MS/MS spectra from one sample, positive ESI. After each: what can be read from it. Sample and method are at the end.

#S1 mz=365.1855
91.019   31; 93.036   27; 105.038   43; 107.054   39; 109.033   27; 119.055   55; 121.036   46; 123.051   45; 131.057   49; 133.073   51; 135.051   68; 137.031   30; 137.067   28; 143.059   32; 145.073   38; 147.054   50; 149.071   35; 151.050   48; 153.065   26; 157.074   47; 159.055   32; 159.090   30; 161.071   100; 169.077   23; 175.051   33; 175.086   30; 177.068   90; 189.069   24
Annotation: Fragments with one fitting formula: 169.077 C11H9N2+. No formula scored well. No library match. It comes off at 1.2 min.

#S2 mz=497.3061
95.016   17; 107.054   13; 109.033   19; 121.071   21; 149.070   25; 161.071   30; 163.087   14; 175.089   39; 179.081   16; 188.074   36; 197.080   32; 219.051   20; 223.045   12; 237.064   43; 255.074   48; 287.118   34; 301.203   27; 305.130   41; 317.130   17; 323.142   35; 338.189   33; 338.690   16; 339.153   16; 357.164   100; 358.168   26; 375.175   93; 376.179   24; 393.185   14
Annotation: No formula scored well. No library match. It comes off at 4.5 min.

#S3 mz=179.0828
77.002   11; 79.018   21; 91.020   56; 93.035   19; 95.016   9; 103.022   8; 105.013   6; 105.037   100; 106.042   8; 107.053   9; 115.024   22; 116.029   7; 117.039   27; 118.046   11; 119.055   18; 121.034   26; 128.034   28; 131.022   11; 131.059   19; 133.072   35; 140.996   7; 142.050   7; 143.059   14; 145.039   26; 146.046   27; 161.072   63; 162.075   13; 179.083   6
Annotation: Neutral losses: H2O to 161.072. Fragments with one fitting formula: 79.018 C5H3O+. No formula scored well. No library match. It comes off at 4.5 min.

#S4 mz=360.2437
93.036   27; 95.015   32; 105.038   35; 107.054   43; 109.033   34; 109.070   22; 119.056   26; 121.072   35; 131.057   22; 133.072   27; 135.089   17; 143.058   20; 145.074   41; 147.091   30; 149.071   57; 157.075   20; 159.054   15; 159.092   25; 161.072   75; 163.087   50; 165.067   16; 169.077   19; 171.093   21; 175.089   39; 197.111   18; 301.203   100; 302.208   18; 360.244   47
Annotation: Fragments with one fitting formula: 149.071 C8H9N2O+. No formula scored well. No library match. It comes off at 4.5 min.

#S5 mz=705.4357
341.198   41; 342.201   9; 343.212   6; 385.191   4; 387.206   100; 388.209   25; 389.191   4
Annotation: No formula scored well. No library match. It comes off at 4.6 min.

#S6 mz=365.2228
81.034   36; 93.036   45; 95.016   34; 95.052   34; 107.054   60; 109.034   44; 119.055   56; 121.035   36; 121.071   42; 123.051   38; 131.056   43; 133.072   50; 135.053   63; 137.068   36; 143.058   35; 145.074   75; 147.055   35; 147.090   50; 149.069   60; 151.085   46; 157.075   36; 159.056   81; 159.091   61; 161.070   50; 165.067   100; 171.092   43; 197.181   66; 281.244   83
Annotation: Fragments with one fitting formula: 171.092 C11H11N2+, 81.034 C5H5O+. No formula scored well. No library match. It comes off at 4.6 min.

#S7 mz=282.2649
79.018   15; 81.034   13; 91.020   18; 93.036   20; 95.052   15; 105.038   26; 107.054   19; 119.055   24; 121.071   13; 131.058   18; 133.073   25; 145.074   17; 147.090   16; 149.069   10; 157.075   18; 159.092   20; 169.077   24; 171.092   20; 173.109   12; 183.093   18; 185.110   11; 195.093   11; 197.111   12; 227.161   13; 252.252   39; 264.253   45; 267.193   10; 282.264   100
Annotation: Neutral losses: H2O to 264.253. Fragments with one fitting formula: 79.018 C5H3O+. No formula scored well. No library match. It comes off at 5.0 min.

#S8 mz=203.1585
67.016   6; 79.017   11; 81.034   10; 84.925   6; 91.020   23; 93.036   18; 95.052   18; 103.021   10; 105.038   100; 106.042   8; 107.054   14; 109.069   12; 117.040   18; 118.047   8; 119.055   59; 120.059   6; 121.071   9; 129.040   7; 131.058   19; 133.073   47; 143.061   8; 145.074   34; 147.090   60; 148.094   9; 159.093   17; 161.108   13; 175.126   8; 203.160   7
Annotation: No formula scored well. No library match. It comes off at 5.4 min.

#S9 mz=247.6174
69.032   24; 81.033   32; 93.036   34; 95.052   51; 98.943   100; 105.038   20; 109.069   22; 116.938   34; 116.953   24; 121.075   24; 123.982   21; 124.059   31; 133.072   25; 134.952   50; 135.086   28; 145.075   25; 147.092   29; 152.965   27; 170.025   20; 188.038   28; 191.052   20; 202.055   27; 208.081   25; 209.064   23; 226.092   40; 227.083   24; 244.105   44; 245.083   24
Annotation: No formula scored well. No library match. It comes off at 5.5 min.

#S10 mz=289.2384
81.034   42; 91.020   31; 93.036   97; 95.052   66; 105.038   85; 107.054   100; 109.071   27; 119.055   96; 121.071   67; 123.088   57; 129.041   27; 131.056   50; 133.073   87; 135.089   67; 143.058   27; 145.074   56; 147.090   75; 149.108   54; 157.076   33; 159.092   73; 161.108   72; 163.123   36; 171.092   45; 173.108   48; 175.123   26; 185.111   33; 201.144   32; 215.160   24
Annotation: Fragments with one fitting formula: 163.123 C10H15N2+, 161.108 C10H13N2+, 149.108 C9H13N2+, 81.034 C5H5O+. No formula scored well. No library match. It comes off at 5.5 min.

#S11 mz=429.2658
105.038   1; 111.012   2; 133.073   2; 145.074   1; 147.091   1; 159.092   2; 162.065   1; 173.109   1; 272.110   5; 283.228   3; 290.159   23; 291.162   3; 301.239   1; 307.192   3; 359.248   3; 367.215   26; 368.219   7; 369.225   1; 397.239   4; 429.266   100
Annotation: Neutral losses: CH4O to 397.239. No formula scored well. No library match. It comes off at 5.7 min.

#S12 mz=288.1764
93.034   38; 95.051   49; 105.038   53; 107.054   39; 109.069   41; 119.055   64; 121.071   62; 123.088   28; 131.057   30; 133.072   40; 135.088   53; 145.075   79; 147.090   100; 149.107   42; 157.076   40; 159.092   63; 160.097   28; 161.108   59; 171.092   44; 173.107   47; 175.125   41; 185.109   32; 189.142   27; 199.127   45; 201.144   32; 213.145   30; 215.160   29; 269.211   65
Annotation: Neutral losses: C2H5NO2 to 213.145. No formula scored well. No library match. It comes off at 5.9 min.

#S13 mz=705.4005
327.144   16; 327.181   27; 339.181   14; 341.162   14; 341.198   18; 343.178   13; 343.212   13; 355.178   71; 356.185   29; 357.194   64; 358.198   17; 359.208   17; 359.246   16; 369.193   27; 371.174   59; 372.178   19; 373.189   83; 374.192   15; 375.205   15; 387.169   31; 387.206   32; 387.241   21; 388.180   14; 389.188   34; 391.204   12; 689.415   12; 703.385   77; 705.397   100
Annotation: Candidate ion formulas, none certain: C34H61N2O11S+ 0.41. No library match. It comes off at 6.0 min.

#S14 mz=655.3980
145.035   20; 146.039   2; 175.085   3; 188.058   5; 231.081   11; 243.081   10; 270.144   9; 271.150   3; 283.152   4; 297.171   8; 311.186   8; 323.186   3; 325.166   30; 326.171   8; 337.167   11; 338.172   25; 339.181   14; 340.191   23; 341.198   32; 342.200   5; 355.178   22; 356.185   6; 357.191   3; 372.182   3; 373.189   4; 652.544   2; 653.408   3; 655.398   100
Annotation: Ion formula probably C40H56NaO6+. This scan alone may not settle the call. It comes off at 7.7 min.

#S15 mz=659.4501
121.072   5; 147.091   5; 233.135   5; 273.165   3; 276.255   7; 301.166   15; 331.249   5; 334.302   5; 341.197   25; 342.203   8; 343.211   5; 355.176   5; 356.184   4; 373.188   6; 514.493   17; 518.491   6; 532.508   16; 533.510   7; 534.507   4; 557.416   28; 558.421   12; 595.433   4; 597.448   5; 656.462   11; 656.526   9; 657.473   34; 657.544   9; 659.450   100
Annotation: Neutral losses: CH2O2 + H2O to 595.433. No formula scored well. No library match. It comes off at 9.6 min.

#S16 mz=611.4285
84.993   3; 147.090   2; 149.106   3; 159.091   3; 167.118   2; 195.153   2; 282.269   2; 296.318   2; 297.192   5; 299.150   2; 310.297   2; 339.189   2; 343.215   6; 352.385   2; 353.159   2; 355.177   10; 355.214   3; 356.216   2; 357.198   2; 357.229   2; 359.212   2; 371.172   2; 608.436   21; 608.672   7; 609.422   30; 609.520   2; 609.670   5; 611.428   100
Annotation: Fragments with one fitting formula: 167.118 C9H15N2O+. No formula scored well. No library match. It comes off at 9.7 min.

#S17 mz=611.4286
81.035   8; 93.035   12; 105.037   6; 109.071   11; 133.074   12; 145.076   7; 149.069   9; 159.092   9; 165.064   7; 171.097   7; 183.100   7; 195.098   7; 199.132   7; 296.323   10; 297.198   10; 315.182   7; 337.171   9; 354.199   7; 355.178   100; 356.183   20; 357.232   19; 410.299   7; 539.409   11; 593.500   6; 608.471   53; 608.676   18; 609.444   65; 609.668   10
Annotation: Fragments with one fitting formula: 145.076 C9H9N2+. No formula scored well. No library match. It comes off at 10.2 min.

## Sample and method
Species: Sarcophyton glaucum
Mass spectrometer: maXis
Sample metadata: strain: S. glaucum clade D; material: soft coral crude extract; setting: Neco Channel; method: C18 reverse phase, ESI positive, maXis; extract: dichloromethane-methanol (1:1); latitude and longitude as deposited: 7.21 N, 134.38 E
Dataset: Sarcophyton coral samples from Palau
Accession: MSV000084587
